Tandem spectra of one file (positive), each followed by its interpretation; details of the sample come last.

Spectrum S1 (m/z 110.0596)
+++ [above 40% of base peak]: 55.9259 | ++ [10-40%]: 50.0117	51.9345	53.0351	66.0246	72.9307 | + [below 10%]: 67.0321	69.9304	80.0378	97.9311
The ion is C6H8NO+. Some main peaks are unassigned, so the spectrum may be mixed. Eluted at 26 s.

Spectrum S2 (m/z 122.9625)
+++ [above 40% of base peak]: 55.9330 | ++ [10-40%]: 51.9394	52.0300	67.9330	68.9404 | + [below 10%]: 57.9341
Likely inorganic or metal-containing ion. Eluted at 9 s.

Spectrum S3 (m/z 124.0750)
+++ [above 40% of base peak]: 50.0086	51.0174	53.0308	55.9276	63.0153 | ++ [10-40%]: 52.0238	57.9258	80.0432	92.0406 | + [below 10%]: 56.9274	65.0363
The ion is C7H10NO+. Some main peaks are unassigned, so the spectrum may be mixed. Eluted at 40 s.

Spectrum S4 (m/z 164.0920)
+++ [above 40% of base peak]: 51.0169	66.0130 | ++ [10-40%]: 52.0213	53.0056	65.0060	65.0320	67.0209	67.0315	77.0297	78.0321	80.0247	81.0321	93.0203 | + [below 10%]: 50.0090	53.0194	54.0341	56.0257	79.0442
The ion is C7H10N5+. A better scan would help confirm this. Some main peaks are unassigned, so the spectrum may be mixed. Eluted at 34 s.

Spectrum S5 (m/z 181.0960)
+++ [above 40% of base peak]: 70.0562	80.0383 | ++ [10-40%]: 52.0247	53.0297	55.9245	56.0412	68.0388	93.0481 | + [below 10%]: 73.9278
Ion formula probably C9H13N2O2+. A better scan would help confirm this. Some main peaks are unassigned, so the spectrum may be mixed. Eluted at 37 s.

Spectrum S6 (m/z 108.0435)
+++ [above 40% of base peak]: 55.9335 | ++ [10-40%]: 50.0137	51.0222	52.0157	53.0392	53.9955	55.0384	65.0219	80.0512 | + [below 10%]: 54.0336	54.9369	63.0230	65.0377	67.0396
The ion is C6H6NO+. A better scan would help confirm this. Some main peaks are unassigned, so the spectrum may be mixed. Eluted at 31 s.

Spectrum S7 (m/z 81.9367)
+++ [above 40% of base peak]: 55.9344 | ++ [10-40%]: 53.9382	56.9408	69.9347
Likely inorganic or metal-containing ion. Eluted at 5 s.

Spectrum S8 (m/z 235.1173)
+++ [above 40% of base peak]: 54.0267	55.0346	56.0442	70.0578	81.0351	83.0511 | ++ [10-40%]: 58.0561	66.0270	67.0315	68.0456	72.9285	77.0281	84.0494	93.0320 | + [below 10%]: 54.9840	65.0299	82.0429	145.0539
The ion is C11H15N4O2+. A better scan would help confirm this. Some main peaks are unassigned, so the spectrum may be mixed. Eluted at 24 s.

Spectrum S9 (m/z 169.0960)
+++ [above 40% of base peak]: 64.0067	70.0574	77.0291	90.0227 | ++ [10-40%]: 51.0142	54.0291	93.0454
Ion formula probably C8H13N2O2+. A better scan would help confirm this. Some main peaks are unassigned, so the spectrum may be mixed. Eluted at 40 s.

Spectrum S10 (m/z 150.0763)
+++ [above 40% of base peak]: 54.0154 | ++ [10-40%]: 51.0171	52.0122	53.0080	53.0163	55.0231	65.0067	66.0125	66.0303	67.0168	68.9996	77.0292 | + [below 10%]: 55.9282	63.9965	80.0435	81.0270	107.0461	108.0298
Ion C6H8N5+, likely [M+H]+ of C6H7N5; structure open. Some main peaks are unassigned, so the spectrum may be mixed. Eluted at 32 s.

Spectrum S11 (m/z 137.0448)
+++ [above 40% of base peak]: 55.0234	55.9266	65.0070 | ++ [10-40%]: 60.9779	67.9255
Ion formula probably C5H5N4O+. Some main peaks are unassigned, so the spectrum may be mixed. Eluted at 33 s.

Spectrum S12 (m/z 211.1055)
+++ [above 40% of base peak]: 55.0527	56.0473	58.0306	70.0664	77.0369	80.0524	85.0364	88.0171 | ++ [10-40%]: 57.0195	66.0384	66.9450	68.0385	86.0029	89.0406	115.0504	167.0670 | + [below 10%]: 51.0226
Ion formula probably C10H15N2O3+. A better scan would help confirm this. Eluted at 47 s.

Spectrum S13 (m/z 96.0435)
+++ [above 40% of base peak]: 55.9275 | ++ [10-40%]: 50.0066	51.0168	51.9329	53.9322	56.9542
Ion formula probably C5H6NO+. A better scan would help confirm this. Some main peaks are unassigned, so the spectrum may be mixed. Eluted at 28 s.

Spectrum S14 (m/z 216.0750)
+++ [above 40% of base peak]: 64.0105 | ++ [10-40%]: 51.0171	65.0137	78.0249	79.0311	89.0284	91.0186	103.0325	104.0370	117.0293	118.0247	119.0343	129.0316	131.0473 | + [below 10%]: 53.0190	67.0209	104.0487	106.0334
Ion formula probably C11H10N3O2+. A better scan would help confirm this. Some main peaks are unassigned, so the spectrum may be mixed. Eluted at 39 s.

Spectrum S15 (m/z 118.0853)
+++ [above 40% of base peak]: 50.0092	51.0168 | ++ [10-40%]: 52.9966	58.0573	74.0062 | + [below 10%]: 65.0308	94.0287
The ion is C5H12NO2+. A better scan would help confirm this. Some main peaks are unassigned, so the spectrum may be mixed. Eluted at 35 s.

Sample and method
Organism: Antarctic bacteria
Acquired on: Agilent QTOF
Treatment: lipopolysaccharide (LPS)
Medium: IMA
Study: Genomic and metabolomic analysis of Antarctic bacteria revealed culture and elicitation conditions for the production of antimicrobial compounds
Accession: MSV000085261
